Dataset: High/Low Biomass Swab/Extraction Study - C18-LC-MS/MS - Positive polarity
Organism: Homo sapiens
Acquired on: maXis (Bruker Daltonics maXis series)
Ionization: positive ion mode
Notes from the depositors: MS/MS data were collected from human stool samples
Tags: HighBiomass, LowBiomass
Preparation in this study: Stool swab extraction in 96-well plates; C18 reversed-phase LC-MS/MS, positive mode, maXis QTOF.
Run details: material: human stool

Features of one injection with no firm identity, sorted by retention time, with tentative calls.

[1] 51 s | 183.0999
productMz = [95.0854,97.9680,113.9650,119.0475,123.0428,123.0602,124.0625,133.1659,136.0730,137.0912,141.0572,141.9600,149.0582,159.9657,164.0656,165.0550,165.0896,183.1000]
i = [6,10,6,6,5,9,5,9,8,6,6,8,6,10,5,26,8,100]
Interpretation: Tentative composition C6H11N6O+. The call may need more than this one scan.

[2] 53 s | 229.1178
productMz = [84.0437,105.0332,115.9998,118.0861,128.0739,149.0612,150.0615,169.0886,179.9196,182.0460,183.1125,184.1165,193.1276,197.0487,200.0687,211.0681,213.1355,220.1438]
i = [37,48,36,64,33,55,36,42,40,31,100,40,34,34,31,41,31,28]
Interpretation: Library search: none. Tentative formulas, best first: C10H17N2O4+, score 0.27. Losses from the precursor: CH2O2 to 183.1125. By mass alone: 118.0861 C5H12NO2+.

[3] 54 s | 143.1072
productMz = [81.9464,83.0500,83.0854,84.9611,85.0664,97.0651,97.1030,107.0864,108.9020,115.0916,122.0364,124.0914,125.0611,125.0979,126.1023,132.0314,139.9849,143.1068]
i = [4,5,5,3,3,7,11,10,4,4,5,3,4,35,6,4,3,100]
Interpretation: The ion is C8H15O2+.

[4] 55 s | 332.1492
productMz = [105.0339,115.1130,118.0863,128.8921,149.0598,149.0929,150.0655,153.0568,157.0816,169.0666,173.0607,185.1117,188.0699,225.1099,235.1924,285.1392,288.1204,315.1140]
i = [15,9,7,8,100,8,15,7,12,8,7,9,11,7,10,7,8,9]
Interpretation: Tentative composition C18H22NO5+.
Peaks:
105.0339: C7H5O+
115.1130: C7H15O+
118.0863: C5H12NO2+
149.0598: C9H9O2+ loss of C9H13NO3
173.0607: C11H9O2+ loss of C7H13NO3
188.0699: C11H10NO2+ loss of C7H12O3
Candidates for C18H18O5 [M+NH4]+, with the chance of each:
Diethylene glycol dibenzoate, O=C(OCCOCCOC(=O)c1ccccc1)c1ccccc1 0.13
something else 0.87

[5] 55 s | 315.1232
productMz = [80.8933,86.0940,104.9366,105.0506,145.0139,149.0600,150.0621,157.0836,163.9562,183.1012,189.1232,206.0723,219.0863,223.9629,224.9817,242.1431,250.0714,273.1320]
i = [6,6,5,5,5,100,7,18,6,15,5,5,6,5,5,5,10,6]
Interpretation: Tentative composition C18H19O5+.
Peaks:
145.0139: C5H5O5+ loss of C13H14
149.0600: C9H9O2+ loss of C9H10O3
183.1012: C10H15O3+ loss of C8H4O2
Candidates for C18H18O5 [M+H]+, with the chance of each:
Diethylene glycol dibenzoate, O=C(OCCOCCOC(=O)c1ccccc1)c1ccccc1 0.43
something else 0.57

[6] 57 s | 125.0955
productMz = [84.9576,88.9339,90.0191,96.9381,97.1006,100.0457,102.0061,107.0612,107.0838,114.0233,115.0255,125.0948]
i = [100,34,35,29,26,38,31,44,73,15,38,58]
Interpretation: Tentative composition C8H13O+. This scan alone may not settle the call. Much of the strong signal is not assigned to this ion.

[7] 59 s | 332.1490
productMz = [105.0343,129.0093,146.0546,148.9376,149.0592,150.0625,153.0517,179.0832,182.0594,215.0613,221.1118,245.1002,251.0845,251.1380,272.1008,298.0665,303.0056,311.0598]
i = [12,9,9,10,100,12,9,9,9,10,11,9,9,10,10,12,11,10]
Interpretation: Tentative composition C18H22NO5+.
Peaks:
105.0343: C7H5O+
149.0592: C9H9O2+ loss of C9H13NO3
182.0594: C12H8NO+ loss of C6H14O4

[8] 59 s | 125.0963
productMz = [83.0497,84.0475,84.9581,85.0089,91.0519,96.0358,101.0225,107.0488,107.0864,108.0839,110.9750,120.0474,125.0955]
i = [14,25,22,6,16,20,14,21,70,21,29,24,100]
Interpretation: The ion is C8H13O+.

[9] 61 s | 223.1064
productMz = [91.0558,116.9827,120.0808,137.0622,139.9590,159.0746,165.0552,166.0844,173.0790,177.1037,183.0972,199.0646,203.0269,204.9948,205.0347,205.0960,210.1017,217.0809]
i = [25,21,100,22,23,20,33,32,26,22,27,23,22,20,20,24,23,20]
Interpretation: Tentative composition C11H15N2O3+. This scan alone may not settle the call. Much of the strong signal is not assigned to this ion.

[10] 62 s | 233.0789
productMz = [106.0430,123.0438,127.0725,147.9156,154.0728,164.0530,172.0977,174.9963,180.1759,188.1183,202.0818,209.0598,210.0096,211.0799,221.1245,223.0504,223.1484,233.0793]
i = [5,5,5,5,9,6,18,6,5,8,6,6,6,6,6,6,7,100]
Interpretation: Tentative composition C11H14NaO4+. Another ion of the same compound would help confirm this.

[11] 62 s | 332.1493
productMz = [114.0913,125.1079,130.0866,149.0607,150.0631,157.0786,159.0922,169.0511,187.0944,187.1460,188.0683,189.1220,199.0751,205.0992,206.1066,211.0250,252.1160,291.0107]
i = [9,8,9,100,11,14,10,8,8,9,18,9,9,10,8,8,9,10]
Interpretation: Tentative composition C18H22NO5+.
Peaks:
114.0913: C6H12NO+
130.0866: C6H12NO2+
149.0607: C9H9O2+ loss of C9H13NO3
169.0511: C8H9O4+ loss of C10H13NO
199.0751: C13H11O2+ loss of C5H11NO3

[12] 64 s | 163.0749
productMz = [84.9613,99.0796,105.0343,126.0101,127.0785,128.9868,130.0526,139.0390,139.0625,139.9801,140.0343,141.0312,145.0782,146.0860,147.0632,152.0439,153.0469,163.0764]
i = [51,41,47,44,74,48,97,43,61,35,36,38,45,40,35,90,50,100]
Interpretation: Tentative composition C10H11O2+. This scan alone may not settle the call. Much of the strong signal is not assigned to this ion.

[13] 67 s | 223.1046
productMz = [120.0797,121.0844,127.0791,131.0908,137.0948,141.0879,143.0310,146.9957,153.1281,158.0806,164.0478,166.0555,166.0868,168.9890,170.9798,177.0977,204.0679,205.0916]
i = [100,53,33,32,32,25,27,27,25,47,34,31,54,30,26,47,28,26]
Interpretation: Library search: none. Formula: undetermined. Losses from the precursor: CH2O2 to 177.0977.

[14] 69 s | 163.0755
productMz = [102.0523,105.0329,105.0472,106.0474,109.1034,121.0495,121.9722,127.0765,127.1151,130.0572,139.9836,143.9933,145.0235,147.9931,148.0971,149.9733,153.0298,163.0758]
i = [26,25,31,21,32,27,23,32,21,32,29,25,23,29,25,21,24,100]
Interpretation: Tentative composition C10H11O2+. This scan alone may not settle the call. Much of the strong signal is not assigned to this ion.

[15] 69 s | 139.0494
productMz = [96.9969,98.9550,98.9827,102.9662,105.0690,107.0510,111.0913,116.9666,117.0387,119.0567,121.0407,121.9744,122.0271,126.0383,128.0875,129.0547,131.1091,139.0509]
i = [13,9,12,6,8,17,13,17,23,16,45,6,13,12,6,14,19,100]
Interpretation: Tentative composition C6H7N2O2+. This scan alone may not settle the call.

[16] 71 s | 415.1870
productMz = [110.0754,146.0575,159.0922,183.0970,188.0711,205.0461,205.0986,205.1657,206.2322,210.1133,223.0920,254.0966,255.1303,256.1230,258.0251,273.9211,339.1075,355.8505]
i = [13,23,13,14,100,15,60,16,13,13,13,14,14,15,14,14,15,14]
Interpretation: Tentative composition C22H27N2O6+.
Peaks:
159.0922: C10H11N2+
183.0970: C5H15N2O5+
188.0711: C11H10NO2+
205.0461: C6H9N2O6+
205.0986: C11H13N2O2+
210.1133: C11H16NO3+
223.0920: C7H15N2O6+ loss of C15H12
254.0966: C19H12N+ loss of C3H15NO6

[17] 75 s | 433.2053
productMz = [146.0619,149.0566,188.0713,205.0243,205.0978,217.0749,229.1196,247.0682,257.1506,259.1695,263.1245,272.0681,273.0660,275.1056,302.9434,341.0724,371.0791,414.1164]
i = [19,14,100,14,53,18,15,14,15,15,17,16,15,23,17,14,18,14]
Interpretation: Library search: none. Formula: undetermined.

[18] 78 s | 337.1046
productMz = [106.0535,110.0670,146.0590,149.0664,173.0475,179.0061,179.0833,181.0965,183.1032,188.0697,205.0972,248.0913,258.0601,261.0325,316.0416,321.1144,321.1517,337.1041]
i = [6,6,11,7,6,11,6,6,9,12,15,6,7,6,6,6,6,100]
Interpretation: Tentative composition C18H18NaO5+. Another ion of the same compound would help confirm this.

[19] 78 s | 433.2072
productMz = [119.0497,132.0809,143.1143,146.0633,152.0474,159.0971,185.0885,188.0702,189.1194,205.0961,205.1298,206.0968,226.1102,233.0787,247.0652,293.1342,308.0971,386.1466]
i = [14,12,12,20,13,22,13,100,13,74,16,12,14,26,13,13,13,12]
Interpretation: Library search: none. Formula: undetermined. By mass alone: 132.0809 C9H10N+.

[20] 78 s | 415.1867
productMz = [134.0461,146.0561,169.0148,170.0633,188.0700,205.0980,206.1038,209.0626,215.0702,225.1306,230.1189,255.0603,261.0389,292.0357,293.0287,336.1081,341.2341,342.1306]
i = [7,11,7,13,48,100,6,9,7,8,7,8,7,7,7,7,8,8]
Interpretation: Tentative composition C22H27N2O6+. This scan alone may not settle the call.
Peaks:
134.0461: C4H8NO4+
169.0148: C7H5O5+
188.0700: C11H10NO2+
205.0980: C11H13N2O2+
215.0702: C13H11O3+
230.1189: C14H16NO2+ loss of C8H11NO4
255.0603: C10H11N2O6+ loss of C12H16
261.0389: C13H9O6+ loss of C9H18N2

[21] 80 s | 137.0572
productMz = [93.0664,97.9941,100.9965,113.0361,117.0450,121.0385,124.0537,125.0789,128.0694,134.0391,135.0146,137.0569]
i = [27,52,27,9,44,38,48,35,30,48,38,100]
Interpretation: Tentative composition C6H10NaO2+. Another ion of the same compound would help confirm this. Much of the strong signal is not assigned to this ion.

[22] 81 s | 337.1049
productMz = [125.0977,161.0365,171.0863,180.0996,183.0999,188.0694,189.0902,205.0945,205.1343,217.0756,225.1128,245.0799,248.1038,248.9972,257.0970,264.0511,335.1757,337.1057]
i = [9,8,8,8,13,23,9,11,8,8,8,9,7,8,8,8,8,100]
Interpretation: Tentative composition C18H18NaO5+. Another ion of the same compound would help confirm this.

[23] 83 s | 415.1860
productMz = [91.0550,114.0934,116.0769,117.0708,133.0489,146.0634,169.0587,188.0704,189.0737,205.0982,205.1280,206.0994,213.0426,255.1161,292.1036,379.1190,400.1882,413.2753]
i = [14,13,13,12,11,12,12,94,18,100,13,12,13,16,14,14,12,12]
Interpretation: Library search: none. Formula: undetermined. By mass alone: 117.0708 C9H9+, 91.0550 C7H7+.

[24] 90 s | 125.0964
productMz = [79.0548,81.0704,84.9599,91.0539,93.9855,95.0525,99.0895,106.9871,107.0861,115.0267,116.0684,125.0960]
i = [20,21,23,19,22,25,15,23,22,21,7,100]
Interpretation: Tentative composition C8H13O+.

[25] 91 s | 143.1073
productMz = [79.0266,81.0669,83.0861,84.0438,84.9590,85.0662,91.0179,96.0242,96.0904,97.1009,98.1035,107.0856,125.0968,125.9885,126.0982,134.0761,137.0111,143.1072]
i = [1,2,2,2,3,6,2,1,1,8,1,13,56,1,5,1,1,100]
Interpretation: Likely formula C8H14O2 ([M+H]+, ion C8H15O2+). This scan alone may not settle the call.
Peaks:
83.0861: C6H11+ loss of C2H4O2
85.0662: C5H9O+ loss of C3H6O
97.1009: C7H13+ loss of CH2O2
107.0856: C8H11+ loss of 2 H2O
125.0968: C8H13O+ loss of H2O
143.1072: precursor
